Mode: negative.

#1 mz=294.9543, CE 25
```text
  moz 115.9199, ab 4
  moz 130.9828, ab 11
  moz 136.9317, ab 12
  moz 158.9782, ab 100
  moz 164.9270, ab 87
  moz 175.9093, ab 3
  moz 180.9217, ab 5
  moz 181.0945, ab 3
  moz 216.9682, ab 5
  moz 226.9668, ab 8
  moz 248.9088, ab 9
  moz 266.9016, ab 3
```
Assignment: Likely inorganic or metal-containing ion. Eluted at 6.8 min.

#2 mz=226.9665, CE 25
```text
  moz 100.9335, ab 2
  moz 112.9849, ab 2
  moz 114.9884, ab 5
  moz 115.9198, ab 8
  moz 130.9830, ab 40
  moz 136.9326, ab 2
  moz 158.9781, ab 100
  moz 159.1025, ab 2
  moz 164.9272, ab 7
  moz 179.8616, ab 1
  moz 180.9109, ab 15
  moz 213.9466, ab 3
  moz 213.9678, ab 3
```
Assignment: Likely inorganic or metal-containing ion. Eluted at 6.8 min.

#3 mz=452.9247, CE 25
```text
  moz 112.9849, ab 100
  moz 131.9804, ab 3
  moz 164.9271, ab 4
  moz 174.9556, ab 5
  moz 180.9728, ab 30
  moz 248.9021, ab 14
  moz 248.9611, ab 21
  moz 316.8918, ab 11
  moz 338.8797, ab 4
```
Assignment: Likely inorganic or metal-containing ion. Eluted at 6.8 min.

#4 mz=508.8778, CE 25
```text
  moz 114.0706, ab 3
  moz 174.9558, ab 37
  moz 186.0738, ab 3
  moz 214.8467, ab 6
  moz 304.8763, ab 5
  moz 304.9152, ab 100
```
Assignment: Likely inorganic or metal-containing ion. This scan alone may not settle the call. Eluted at 6.8 min.

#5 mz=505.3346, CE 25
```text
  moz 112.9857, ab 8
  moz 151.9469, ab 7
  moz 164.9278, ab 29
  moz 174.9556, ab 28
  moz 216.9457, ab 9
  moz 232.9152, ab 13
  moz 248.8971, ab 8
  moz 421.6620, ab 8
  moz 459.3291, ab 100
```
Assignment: The ion is C33H45O4-. This scan alone may not settle the call. Eluted at 6.7 min.

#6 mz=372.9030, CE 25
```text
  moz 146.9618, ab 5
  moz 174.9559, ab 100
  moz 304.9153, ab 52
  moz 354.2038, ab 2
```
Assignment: Likely inorganic or metal-containing ion. Eluted at 6.8 min.

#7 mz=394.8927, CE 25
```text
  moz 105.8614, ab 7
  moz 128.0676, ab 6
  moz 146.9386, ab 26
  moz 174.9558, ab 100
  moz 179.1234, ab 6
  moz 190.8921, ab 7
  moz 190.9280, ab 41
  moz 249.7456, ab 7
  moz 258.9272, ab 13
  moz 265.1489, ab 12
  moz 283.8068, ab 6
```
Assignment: Likely inorganic or metal-containing ion. Eluted at 6.8 min.

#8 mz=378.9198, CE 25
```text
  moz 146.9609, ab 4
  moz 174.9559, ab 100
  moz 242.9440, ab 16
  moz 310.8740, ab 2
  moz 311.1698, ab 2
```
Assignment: Likely inorganic or metal-containing ion. Eluted at 6.8 min.

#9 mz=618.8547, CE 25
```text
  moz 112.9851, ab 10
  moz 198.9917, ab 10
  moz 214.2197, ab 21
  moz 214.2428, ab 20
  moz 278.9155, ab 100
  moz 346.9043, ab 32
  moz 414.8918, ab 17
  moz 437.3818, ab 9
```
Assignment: Likely inorganic or metal-containing ion. Eluted at 6.8 min.

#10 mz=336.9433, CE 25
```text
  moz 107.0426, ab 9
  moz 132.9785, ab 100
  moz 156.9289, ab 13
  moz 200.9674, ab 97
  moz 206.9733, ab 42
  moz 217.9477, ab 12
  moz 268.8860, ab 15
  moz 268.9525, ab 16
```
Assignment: Likely inorganic or metal-containing ion. Eluted at 6.8 min.

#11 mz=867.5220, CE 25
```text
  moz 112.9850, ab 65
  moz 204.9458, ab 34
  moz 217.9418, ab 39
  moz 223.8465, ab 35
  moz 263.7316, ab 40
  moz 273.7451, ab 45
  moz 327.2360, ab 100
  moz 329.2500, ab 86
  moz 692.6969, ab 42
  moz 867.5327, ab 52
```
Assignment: Ion formula probably C50H76O10P-. Some main peaks are unassigned, so the spectrum may be mixed. Eluted at 6.7 min.

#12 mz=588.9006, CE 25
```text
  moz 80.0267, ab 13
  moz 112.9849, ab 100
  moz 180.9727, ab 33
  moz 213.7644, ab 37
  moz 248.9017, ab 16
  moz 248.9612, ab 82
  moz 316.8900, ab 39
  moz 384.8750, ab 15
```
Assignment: Likely inorganic or metal-containing ion. Eluted at 6.8 min.

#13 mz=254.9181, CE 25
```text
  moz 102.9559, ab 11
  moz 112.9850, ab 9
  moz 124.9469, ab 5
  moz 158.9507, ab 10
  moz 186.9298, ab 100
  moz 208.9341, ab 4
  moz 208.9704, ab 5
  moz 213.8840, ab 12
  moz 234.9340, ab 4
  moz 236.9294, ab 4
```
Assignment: Likely inorganic or metal-containing ion. The spectrum may be mixed. Eluted at 6.8 min.

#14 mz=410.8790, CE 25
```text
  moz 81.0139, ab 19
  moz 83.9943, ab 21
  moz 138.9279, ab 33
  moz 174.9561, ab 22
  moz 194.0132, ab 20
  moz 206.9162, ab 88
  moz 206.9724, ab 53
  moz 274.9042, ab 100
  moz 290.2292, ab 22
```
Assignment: Likely inorganic or metal-containing ion. Eluted at 6.8 min.

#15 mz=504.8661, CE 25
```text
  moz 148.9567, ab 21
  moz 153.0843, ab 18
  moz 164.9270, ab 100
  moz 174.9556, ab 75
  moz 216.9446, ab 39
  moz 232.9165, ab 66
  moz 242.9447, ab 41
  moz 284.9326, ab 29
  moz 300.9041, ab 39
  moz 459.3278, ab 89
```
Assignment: Likely inorganic or metal-containing ion. Eluted at 6.8 min.

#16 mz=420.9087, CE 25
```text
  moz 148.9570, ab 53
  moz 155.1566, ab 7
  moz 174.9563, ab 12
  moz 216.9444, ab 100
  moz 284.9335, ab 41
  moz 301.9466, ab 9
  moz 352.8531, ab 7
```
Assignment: Likely inorganic or metal-containing ion. Eluted at 6.8 min.

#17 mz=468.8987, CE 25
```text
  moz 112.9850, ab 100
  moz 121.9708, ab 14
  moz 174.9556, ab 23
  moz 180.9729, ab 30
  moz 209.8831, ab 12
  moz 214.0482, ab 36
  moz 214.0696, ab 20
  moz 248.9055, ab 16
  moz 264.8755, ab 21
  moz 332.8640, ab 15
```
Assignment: Likely inorganic or metal-containing ion. Eluted at 6.8 min.

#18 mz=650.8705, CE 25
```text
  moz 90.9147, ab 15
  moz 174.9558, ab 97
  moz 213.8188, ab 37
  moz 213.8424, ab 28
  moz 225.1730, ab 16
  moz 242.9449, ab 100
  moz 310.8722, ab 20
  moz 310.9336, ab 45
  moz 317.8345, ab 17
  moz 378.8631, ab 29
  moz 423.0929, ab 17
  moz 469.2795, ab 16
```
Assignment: Likely inorganic or metal-containing ion. Eluted at 6.8 min.

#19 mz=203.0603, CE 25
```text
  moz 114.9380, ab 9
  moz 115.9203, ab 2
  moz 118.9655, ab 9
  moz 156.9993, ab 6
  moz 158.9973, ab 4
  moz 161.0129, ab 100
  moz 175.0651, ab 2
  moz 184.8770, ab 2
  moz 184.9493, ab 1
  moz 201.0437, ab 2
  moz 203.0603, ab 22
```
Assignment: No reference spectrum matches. Formula candidates: C7H12N2O3P-, score 0.08. Losses from the precursor: C3H6 to 161.0129. Eluted at 6.8 min.

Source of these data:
Organism: Homo sapiens
Mass spectrometer: ABI Sciex 6600 TripleTOF
Strain: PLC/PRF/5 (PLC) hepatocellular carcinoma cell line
Genotype: circLARP2 knockout
Material: Cultured cells
Sample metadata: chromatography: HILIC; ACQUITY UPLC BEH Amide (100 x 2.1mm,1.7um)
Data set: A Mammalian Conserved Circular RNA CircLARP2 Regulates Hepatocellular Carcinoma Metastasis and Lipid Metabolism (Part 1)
